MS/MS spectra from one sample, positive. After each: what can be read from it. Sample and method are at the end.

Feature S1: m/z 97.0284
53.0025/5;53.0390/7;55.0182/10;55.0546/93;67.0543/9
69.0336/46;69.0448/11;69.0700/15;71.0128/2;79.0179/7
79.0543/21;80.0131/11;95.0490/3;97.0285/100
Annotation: Composition C5H5O2+; not identified further. May be an in-source fragment. It comes off at 0.2 min.

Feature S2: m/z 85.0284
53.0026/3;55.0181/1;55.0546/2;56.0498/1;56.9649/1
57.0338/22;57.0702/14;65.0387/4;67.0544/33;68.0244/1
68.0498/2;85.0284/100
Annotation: Composition C4H5O2+; not identified further. May be an in-source fragment. It comes off at 0.1 min.

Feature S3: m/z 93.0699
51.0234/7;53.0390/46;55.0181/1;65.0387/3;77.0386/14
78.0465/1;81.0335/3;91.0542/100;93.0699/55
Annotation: Composition C7H9+; not identified further. It comes off at 0.2 min.

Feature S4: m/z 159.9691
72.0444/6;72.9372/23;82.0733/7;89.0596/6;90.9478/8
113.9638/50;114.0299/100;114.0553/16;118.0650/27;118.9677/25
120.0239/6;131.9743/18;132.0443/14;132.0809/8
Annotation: Likely iron adduct ion: FeC3H6NO3+. Estimated probability 0.97. It comes off at 0.1 min.

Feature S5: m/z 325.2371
55.0546/45 C4H7+;57.0702/39 C4H9+;67.0543/44 C5H7+;69.0700/48 C5H9+;71.0855/35 C5H11+
79.0542/26 C6H7+;81.0700/48 C6H9+;83.0855/53 C6H11+;93.0700/33 C7H9+;95.0855/49 C7H11+
97.1013/34 C7H13+;109.1014/30 C8H13+;121.1012/27 C9H13+;293.2113/100 C18H29O3+ (CH4O lost)
Annotation: Tentatively the lipid FA 18:3;O2 methyl ester (C19H32O4, [M+H]+). Estimated probability 0.63. It comes off at 0.1 min.

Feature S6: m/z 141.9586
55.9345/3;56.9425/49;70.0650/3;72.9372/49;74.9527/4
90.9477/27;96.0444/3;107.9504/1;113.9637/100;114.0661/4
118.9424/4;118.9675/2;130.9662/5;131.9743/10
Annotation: Reads as inorganic or metal-containing ion. Estimated probability 0.80. It comes off at 0.2 min.

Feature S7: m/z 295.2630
55.0546/63 C4H7+;67.0544/71 C5H7+;69.0700/85 C5H9+;79.0542/36 C6H7+;81.0699/100 C6H9+
83.0855/54 C6H11+;93.0699/48 C7H9+;95.0855/92 C7H11+;97.1012/49 C7H13+;107.0855/39 C8H11+
109.1011/50 C8H13+;245.2265/53 C18H29+ (CH6O2 lost);263.2371/55 C18H31O+ (CH4O lost);277.2163/50
Annotation: Tentatively the lipid FA 18:1;O methyl ester (C19H36O3, [M+H-H2O]+). Estimated probability 0.66. It comes off at 0.2 min.

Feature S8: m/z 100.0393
54.0342/3;55.0182/16 C3H3O+ (CH3NO lost);55.0545/8;56.0498/7 C3H6N+ (CO2 lost);57.0702/2
72.0444/100 C3H6NO+ (CO lost);72.0809/3;82.0287/11 C4H4NO+ (H2O lost);82.0653/3;82.0730/3
83.0127/8 C4H3O2+ (NH3 lost);83.0493/3;83.0856/4;100.0393/58 C4H6NO2+ (precursor)
Annotation: [M+H]+ of C4H5NO2; best candidate, uncertain: Succinimide, O=C1CCC(=O)N1. Estimated probability 0.56. It comes off at 0.2 min.
Structure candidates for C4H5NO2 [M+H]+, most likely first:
- Succinimide, O=C1CCC(=O)N1, p=56%
- 5-iminooxolan-2-one, N=C1CCC(=O)O1, p=12%
- something else, p=32%

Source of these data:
Species: Mus musculus
Acquired on: Q Exactive
Study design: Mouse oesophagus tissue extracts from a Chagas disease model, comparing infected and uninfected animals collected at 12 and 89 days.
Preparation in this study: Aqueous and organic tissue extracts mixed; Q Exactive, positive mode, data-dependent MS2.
Sample: extract: aqueous and organic extracts mixed; method: Q Exactive, positive mode, ddMS2; material: oesophagus tissue
Project: Mice GIMap Oesophagus Positive
